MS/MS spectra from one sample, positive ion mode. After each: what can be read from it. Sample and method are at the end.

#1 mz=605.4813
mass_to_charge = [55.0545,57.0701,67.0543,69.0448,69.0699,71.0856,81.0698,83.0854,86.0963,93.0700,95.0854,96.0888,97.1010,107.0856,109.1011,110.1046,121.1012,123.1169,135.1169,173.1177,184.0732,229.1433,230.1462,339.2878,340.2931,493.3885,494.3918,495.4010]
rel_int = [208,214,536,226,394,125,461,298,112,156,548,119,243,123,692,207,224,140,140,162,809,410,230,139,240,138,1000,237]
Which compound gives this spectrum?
Fragments with one fitting formula: 109.1011 C8H13+, 95.0854 C7H11+, 81.0698 C6H9+, 69.0699 C5H9+, 67.0543 C5H7+. No confident formula. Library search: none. Collision energy 27.5.

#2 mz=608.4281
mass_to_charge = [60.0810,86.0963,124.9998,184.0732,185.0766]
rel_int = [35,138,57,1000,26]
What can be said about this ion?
Likely the lipid PC 23:0 (C31H62NO8P, [M+H]+). (p = 0.88). Collision energy 27.5.

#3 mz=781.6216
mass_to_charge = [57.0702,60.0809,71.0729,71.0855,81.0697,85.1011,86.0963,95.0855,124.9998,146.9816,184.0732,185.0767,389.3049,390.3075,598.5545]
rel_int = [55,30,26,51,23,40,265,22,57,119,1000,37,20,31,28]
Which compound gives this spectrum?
Ion formula probably C43H87N2NaO6P+. This ion alone may not settle the call. (p = 0.81). Collision energy 27.5.

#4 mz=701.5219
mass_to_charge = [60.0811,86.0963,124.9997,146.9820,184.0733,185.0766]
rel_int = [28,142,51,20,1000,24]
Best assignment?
Assigned ions: 124.9997 C2H6O4P+, 86.0963 C5H12N+. A weak lead: PC O-30:4, C38H70NO7P, [M+NH4]+. (p = 0.65). Collision energy 27.5.

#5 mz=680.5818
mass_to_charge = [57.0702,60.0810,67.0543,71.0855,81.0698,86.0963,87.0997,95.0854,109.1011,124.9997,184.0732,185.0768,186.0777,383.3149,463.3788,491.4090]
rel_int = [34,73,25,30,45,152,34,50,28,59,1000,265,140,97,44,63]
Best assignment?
Fragments with one fitting formula: 95.0854 C7H11+, 86.0963 C5H12N+, 60.0810 C3H10N+. No confident formula. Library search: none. Collision energy 27.5.

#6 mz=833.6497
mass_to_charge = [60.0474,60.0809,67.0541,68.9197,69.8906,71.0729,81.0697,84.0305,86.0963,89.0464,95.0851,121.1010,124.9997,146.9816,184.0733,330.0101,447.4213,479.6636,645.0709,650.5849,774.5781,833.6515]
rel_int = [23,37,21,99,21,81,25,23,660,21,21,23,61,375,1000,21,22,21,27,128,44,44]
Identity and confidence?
Fragment formulas: 774.5781 C44H82NNaO6P+, 146.9816 C2H5NaO4P+, 86.0963 C5H12N+. Ion formula probably C47H91N2NaO6P+. (p = 0.67). Collision energy 27.5.

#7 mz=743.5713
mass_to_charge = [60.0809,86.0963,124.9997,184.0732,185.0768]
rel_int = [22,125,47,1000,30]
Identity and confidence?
Fragments with one fitting formula: 86.0963 C5H12N+. Formula candidates: C41H80N2O7P+, score 0.08. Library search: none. Collision energy 27.5.

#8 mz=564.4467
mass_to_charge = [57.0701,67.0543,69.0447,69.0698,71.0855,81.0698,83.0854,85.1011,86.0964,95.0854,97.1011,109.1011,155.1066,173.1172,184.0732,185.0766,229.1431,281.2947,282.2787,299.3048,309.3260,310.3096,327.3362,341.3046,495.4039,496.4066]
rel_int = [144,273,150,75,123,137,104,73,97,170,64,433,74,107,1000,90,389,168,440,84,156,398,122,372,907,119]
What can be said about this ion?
Fragments with one fitting formula: 109.1011 C8H13+, 95.0854 C7H11+, 69.0447 C3H5N2+, 67.0543 C5H7+, 57.0701 C4H9+. No confident formula. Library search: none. Collision energy 27.5.

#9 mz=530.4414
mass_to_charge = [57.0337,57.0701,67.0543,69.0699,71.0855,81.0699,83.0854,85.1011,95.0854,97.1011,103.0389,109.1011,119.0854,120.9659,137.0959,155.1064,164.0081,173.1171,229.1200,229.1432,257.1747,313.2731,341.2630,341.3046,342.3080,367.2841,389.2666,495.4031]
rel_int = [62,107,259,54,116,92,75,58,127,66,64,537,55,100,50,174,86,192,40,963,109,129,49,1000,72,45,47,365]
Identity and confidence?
Losses from the precursor: H2O + NH3 to 495.4031. Ion formula probably C30H60NO6+. Collision energy 27.5.

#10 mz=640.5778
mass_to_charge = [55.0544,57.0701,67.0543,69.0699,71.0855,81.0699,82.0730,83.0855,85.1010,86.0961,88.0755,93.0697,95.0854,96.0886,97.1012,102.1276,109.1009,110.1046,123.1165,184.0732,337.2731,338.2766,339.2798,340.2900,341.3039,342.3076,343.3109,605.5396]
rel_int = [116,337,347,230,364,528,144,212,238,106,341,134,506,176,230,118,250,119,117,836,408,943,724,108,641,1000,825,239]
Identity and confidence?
Losses from the precursor: H2O + NH3 to 605.5396. Fragments with one fitting formula: 95.0854 C7H11+, 88.0755 C4H10NO+, 81.0699 C6H9+, 71.0855 C5H11+, 67.0543 C5H7+. No confident formula. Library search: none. Collision energy 27.5.

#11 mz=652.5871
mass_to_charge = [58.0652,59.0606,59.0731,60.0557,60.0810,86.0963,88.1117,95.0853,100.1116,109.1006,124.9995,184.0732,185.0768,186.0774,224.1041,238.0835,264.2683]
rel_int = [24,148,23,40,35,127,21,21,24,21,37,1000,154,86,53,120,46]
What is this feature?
Fragments with one fitting formula: 86.0963 C5H12N+, 59.0606 C2H7N2+. No confident formula. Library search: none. Collision energy 27.5.

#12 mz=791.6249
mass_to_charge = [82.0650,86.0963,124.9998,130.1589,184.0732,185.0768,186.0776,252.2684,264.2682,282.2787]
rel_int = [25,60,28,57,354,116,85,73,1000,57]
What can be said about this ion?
Fragments with one fitting formula: 130.1589 C8H20N+, 86.0963 C5H12N+. No confident formula. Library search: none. Collision energy 27.5.

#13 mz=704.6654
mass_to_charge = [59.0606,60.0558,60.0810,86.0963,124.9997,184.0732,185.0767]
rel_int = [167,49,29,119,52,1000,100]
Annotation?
Fragments with one fitting formula: 86.0963 C5H12N+, 59.0606 C2H7N2+. Formula candidates: C47H87NNaO+, score 0.28. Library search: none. Collision energy 27.5.

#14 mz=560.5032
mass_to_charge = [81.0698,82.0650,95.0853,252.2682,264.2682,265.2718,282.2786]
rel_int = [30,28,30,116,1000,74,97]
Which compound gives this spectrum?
Fragments: 282.2786 C18H36NO+, 264.2682 C18H34N+, 252.2682 C17H34N+. A weak lead: Cer 36:4;O2, C36H65NO3, [M+H]+. (p = 0.56). Collision energy 27.5.

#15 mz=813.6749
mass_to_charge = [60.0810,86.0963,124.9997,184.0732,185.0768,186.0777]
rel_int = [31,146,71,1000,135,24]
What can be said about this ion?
A weak lead: SM 42:3;O2, C47H91N2O6P, [M+H]+. The selected precursor is its M+2 isotope peak. (p = 0.59). Collision energy 27.5.

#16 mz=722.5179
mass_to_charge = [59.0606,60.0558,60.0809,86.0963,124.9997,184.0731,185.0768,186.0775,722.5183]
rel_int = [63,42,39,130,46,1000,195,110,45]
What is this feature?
Fragments with one fitting formula: 86.0963 C5H12N+, 59.0606 C2H7N2+. No confident formula. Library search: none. Collision energy 27.5.

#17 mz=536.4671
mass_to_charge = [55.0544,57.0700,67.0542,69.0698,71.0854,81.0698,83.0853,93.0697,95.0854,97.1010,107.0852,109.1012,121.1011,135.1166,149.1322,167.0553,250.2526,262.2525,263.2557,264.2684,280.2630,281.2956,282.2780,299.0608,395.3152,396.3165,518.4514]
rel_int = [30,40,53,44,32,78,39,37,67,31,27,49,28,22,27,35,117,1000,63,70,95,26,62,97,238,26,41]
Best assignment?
Fragments: 395.3152 C24H43O4+, 280.2630 C18H34NO+, 262.2525 C18H32N+, 250.2526 C17H32N+. Likely the lipid Cer 33:3;O3 (C33H61NO4, [M+H]+). (p = 0.83). Collision energy 27.5.

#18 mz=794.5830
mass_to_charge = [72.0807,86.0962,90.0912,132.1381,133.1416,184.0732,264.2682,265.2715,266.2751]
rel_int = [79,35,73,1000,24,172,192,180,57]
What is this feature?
Fragments with one fitting formula: 132.1381 C7H18NO+, 90.0912 C4H12NO+, 72.0807 C4H10N+. No confident formula. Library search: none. Collision energy 27.5.

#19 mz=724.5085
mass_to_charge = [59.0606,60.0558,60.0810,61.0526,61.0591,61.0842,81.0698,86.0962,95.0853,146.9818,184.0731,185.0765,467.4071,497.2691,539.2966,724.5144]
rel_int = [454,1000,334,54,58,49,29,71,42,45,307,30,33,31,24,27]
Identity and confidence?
Fragments with one fitting formula: 86.0962 C5H12N+, 60.0810 C3H10N+, 59.0606 C2H7N2+. No confident formula. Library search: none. Collision energy 27.5.
